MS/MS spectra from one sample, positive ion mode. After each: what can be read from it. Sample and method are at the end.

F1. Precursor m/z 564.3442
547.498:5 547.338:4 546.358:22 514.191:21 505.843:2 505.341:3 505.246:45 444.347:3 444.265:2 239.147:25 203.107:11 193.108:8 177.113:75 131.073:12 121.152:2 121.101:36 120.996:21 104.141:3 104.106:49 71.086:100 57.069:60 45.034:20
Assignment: Small ions: 104.106 C5H14NO+, 71.086 C5H11+, 57.069 C4H9+, 45.034 C2H5O+. Observed at 5.3 min.

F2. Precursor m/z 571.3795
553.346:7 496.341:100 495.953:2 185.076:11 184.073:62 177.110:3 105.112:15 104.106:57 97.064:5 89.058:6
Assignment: Small ions: 104.106 C5H14NO+, 89.058 C4H9O2+. Observed at 5.3 min.

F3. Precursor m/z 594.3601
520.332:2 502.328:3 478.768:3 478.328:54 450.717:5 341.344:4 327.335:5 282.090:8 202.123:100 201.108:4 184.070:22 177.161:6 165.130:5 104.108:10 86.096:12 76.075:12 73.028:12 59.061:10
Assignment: Small ions: 104.108 C5H14NO+, 86.096 C5H12N+, 76.075 C3H10NO+, 73.028 C3H5O2+, 59.061 C2H7N2+. Observed at 5.3 min.

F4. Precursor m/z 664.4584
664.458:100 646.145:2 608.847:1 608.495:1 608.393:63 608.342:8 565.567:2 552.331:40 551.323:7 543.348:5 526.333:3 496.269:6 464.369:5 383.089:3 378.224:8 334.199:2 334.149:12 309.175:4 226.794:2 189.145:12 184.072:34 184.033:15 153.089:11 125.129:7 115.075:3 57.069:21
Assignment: Mass differences fit C4H8 to 608.393. Small ions: 57.069 C4H9+. Observed at 5.5 min.

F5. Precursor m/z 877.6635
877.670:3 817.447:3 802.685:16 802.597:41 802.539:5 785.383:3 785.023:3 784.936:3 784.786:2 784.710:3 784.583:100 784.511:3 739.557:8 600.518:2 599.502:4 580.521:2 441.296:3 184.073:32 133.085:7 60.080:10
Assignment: A weak lead: PS 41:1, C47H90NO10P, [M+NH4]+. Observed at 5.5 min.
Fragment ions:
  60.080 C3H10N+
  184.073 C5H15NO4P+
  784.583 C44H83NO8P+
  802.597 C44H85NO9P+
  877.670 C47H94N2O10P+ precursor

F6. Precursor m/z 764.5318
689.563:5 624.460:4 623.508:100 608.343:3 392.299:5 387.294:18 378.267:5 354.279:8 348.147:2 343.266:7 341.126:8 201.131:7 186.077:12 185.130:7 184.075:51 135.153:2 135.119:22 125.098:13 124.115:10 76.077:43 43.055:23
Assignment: Mass differences fit C2H8NO4P to 623.508. Small ions: 135.119 C10H15+, 125.098 C8H13O+, 76.077 C3H10NO+, 43.055 C3H7+. Observed at 5.6 min.

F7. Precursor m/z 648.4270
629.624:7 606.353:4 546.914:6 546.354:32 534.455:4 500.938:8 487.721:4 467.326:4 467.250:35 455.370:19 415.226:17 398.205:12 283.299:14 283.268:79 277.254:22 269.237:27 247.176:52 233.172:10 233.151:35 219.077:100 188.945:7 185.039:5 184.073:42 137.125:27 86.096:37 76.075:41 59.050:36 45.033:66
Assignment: Small ions: 86.096 C5H12N+, 76.075 C3H10NO+, 59.050 C3H7O+, 45.033 C2H5O+. Observed at 5.8 min.

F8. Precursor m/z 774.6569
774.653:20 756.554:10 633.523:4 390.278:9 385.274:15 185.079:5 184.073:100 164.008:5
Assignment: A weak lead: SM 39:1;O2, C44H89N2O6P, [M+H]+. What was isolated is the M+1 isotope of that ion. Observed at 6.6 min.

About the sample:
Sample origin: Homo sapiens
Instrument: 6545 Q-TOF LC/MS
This injection: gradient duration: 120 min; dose: 10 uL injection
Data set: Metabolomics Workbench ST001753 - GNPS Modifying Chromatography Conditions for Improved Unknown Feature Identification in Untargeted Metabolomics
